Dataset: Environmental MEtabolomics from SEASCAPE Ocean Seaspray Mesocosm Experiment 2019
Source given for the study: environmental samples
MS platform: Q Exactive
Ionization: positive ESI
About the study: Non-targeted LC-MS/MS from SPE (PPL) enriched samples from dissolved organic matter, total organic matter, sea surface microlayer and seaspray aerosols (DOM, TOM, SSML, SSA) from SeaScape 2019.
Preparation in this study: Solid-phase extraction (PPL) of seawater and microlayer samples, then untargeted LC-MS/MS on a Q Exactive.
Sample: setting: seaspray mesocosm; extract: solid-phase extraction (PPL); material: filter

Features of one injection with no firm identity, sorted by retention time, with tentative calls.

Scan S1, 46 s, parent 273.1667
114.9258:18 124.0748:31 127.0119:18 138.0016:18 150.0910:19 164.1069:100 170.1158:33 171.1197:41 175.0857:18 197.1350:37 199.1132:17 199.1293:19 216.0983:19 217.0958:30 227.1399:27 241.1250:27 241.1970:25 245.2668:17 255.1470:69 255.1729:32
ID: Likely inorganic or metal-containing ion. A better scan would help confirm this.

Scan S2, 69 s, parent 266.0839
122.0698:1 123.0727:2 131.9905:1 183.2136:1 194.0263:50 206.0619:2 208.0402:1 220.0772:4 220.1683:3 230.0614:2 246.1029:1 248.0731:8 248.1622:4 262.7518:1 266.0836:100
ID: Precursor loses H2O to 248.0731. Tentative formulas, best first: C13H16NO3S+ 0.45. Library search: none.

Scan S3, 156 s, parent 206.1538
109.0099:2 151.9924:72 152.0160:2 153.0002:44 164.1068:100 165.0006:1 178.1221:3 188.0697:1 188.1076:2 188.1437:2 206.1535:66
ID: Precursor loses C3H6 to 164.1068. Composition C13H20NO+; not identified further.

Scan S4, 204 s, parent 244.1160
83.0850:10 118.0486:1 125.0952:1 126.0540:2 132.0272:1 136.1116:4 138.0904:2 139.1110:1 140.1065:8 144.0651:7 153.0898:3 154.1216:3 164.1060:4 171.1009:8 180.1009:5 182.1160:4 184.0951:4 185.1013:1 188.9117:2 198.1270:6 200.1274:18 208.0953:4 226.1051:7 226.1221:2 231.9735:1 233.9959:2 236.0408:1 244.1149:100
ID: Precursor loses H2O to 226.1051, 2 H2O to 208.0953, C2H4O2 to 184.0951, CH2O2 + H2O to 180.1009. Small ions: 171.1009 C9H15O3+, 144.0651 C6H10NO3+, 140.1065 C8H14NO+, 139.1110 C9H15O+, 136.1116 C9H14N+, 83.0850 C6H11+. Formula: undetermined. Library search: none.

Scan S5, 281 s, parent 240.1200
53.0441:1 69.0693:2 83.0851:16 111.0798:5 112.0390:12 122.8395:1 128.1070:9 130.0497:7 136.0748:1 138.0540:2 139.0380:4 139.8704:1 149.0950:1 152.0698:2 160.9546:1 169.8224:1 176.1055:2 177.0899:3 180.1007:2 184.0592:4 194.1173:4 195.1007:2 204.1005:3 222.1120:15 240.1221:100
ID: Fragment formulas: 222.1120 C12H16NO3+, 130.0497 C5H8NO3+, 128.1070 C7H14NO+, 112.0390 C5H6NO2+, 111.0798 C7H11O+, 83.0851 C6H11+. Ion C12H18NO4+, likely [M+H]+ of C12H17NO4; structure open.

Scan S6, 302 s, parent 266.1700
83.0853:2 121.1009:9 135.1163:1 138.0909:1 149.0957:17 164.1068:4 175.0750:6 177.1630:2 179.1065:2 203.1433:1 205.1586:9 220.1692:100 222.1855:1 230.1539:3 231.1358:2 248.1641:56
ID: Small ions: 121.1009 C9H13+. Formula: undetermined. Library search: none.

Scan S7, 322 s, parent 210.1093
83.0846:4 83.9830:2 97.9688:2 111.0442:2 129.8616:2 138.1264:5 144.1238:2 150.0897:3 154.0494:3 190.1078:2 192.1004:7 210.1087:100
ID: Best ion formula, uncertain: C9H17NNaO3+. Another ion of the same compound would help confirm this.

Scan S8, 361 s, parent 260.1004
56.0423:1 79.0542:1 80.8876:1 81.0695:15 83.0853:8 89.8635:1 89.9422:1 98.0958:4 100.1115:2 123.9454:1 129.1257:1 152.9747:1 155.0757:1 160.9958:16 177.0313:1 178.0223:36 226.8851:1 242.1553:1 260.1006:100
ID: Small ions: 98.0958 C6H12N+, 83.0853 C6H11+, 81.0695 C6H9+. Tentative formulas, best first: C6H19N3O6P+ 0.38. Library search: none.

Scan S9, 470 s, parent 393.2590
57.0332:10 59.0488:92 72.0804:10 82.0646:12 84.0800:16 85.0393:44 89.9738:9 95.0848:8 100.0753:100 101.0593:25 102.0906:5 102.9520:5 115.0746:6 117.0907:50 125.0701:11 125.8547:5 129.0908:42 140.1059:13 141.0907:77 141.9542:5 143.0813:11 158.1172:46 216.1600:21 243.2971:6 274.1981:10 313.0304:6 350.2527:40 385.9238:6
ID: Precursor loses HNCO to 350.2527. Small ions: 158.1172 C8H16NO2+, 141.0907 C8H13O2+, 129.0908 C7H13O2+, 117.0907 C6H13O2+, 101.0593 C5H9O2+, 100.0753 C5H10NO+, 85.0393 C3H5N2O+, 59.0488 C3H7O+. Tentative formulas, best first: C18H37N2O7+ 0.38. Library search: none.

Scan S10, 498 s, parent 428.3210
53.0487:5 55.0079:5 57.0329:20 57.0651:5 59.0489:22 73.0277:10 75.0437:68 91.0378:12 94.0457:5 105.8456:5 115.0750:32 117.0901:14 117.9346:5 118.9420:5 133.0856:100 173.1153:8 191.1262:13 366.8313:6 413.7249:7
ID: Small ions: 133.0856 C6H13O3+, 115.0750 C6H11O2+, 75.0437 C3H7O2+, 73.0277 C3H5O2+, 59.0489 C3H7O+, 57.0329 C3H5O+. Formula: undetermined. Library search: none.

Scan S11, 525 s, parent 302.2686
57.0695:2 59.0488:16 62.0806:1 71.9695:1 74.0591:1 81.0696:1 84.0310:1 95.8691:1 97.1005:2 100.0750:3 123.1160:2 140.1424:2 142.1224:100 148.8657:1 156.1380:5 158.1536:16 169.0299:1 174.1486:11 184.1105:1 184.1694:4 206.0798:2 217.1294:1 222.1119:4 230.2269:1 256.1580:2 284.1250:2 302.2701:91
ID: Tentative formulas, best first: C17H36NO3+ 0.85. Top candidate: [M+H]+ of C17H35NO3. Under C17H36NO3+: fragment formulas: 158.1536 C9H20NO+, 142.1224 C8H16NO+, 59.0488 C3H7O+. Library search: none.

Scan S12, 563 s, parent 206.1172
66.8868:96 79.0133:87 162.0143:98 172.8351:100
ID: Best ion formula, uncertain: C12H16NO2+.

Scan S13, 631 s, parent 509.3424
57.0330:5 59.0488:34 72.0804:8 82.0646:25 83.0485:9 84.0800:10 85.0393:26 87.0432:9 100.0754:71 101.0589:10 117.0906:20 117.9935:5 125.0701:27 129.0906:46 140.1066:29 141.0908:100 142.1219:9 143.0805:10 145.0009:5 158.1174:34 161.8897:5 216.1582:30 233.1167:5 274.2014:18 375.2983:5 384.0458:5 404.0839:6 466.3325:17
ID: Tentative formulas, best first: C24H49N2O9+ 0.59. Under C24H49N2O9+: assigned ions: 158.1174 C8H16NO2+, 141.0908 C8H13O2+, 129.0906 C7H13O2+, 100.0754 C5H10NO+. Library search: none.

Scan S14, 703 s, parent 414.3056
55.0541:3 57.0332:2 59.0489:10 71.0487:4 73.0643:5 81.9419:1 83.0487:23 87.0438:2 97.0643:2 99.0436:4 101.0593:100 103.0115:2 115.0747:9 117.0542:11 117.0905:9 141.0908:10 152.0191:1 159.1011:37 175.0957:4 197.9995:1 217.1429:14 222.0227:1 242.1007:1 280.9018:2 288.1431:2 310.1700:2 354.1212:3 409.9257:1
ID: Fragment formulas: 217.1429 C11H21O4+, 159.1011 C8H15O3+, 117.0542 C5H9O3+, 101.0593 C5H9O2+, 83.0487 C5H7O+, 59.0489 C3H7O+. Best ion formula, uncertain: C19H44NO8+.

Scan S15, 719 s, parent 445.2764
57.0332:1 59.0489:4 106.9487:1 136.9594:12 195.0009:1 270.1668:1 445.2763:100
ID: Composition C21H42NaO8+; not identified further. Another ion of the same compound would help confirm this.

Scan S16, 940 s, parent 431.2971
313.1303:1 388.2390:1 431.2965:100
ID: Best ion formula, uncertain: C21H44NaO7+. Another ion of the same compound would help confirm this.

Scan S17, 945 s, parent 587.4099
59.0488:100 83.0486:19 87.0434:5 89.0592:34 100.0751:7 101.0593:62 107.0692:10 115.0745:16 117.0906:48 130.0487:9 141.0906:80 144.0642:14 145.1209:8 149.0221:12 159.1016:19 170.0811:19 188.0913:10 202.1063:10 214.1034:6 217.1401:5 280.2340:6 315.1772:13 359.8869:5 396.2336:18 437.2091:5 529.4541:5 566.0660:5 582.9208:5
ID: Small ions: 170.0811 C8H12NO3+, 141.0906 C8H13O2+, 117.0906 C6H13O2+, 101.0593 C5H9O2+, 100.0751 C5H10NO+, 89.0592 C4H9O2+, 83.0486 C5H7O+, 59.0488 C3H7O+. Formula: undetermined. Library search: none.

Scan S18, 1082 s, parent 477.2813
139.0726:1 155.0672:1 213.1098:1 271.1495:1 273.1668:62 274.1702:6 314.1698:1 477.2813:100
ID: Formula: undetermined. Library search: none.

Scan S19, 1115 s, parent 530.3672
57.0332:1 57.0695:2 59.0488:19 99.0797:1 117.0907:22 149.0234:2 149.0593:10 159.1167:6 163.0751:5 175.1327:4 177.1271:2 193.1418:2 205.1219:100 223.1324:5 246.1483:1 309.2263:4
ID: Small ions: 159.1167 C12H15+, 117.0907 C6H13O2+, 59.0488 C3H7O+. Tentative formulas, best first: C28H52NO8+ 0.74. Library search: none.
